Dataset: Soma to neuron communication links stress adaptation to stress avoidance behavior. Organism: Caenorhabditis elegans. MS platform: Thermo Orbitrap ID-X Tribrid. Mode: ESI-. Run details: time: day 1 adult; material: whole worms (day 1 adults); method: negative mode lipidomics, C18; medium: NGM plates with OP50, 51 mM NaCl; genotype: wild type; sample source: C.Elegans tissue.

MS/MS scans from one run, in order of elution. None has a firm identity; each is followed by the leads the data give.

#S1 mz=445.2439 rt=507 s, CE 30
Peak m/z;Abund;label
59.014;1.000;C2H3O2-
97.066;0.184;C6H9O-
125.937;0.146;
145.156;0.173;
445.246;0.214;precursor
Call: Ion formula probably C22H37O9-. A better scan would help confirm this. The spectrum may be mixed.

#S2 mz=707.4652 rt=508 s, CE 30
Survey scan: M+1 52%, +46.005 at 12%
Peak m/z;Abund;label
167.013;0.127;
255.233;0.902;C16H31O2-
257.228;0.250;C19H29-
269.185;0.118;
301.217;1.000;C20H29O2-
423.255;0.163;
427.813;0.116;
485.342;0.106;
494.709;0.134;
Call: Ion C40H68O8P-, likely [M-H]- of C40H69O8P; structure open. Class: Glycerophospholipids.
Possible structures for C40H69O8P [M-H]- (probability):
- CCC=CCC=CCC=CCC=CCC=CCCCC(=O)OC(COC(=O)CCCCCCCCCCCCCCC)COP(=O)(O)OC 0.30
- CCC=CCC=CCC=CCC=CCCCCC(=O)OC(COC(=O)CCCCCCCC=CCCCCCCCC)COP(=O)(O)OC 0.08
- CCC=CCC=CCC=CCC=CCC=CCCCC(=O)OC(COC(=O)CCCCCCCCCCCCCC)COP(=O)(O)OCC 0.04
- CCC=CCC=CCC=CCC=CCC=CCCCC(=O)OCC(COP(=O)(O)OC)OC(=O)CCCCCCCCCCCCCCC (in silico) 0.04
- not listed 0.54

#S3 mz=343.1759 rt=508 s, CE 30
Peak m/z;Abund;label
59.014;1.000;C2H3O2-
76.109;0.211;
Call: Ion formula probably C17H27O7-. The spectrum may be mixed.

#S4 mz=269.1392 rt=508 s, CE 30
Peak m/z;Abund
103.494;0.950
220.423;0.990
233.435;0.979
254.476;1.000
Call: Ion formula probably C14H21O5-. A better scan would help confirm this. The spectrum may be mixed.

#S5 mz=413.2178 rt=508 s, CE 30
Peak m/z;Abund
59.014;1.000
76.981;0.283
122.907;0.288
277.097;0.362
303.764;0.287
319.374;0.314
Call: Ion formula probably C21H33O8-. A better scan would help confirm this. Much of the strong signal is not assigned to this ion. The spectrum may be mixed.

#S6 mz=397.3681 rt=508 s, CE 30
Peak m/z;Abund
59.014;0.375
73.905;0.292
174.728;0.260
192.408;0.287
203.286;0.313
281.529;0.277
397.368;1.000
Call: The ion is C25H49O3-. A better scan would help confirm this. Much of the strong signal is not assigned to this ion. The spectrum may be mixed.

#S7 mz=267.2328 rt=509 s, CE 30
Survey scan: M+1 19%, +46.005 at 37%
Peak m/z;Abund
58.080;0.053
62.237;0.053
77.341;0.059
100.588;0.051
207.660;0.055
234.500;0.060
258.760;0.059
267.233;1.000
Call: Ion formula probably C17H31O2-. Another ion of the same compound would help confirm this.

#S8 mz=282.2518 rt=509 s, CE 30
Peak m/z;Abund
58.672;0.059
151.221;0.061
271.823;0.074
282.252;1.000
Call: Ion formula probably C18H33O2-. The selected precursor is its M+1 isotope peak.

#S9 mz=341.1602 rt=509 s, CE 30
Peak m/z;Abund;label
58.082;0.476;
59.014;1.000;C2H3O2-
87.009;0.505;C3H3O3-
92.999;0.381;
259.858;0.582;
Call: Ion formula probably C17H25O7-. The spectrum may be mixed.

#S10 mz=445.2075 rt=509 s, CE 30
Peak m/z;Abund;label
59.014;1.000;C2H3O2-
92.927;0.220;
105.590;0.215;
351.581;0.218;
Call: Ion formula probably C21H33O10-. A better scan would help confirm this. The spectrum may be mixed.

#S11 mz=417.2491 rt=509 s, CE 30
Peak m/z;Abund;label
59.014;1.000;C2H3O2-
62.229;0.111;
113.060;0.153;C6H9O2-
272.055;0.114;
285.437;0.121;
335.618;0.115;
Call: The ion is C21H37O8-. The spectrum may be mixed.

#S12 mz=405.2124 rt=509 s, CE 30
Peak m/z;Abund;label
59.014;1.000;C2H3O2-
84.083;0.244;
91.042;0.265;
155.958;0.214;
Call: Ion formula probably C19H33O9-. The spectrum may be mixed.

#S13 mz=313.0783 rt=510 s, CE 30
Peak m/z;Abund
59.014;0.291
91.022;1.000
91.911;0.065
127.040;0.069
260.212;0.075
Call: Ranked ion formulas (unconfirmed): C11H21O6S2- 0.75. Top candidate: [M-H]- of C11H22O6S2. If C11H21O6S2-: main product ions: 127.040 C6H7O3-, 91.022 C3H7OS-, 59.014 C2H3O2-. The spectrum may be mixed.

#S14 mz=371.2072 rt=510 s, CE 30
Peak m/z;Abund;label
53.459;0.199;
59.014;1.000;C2H3O2-
104.300;0.221;
192.527;0.187;
Call: The ion is C19H31O7-. A better scan would help confirm this. The spectrum may be mixed.

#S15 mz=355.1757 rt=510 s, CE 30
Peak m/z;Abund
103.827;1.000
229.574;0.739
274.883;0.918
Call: Ion formula probably C18H27O7-. A better scan would help confirm this. The spectrum may be mixed.
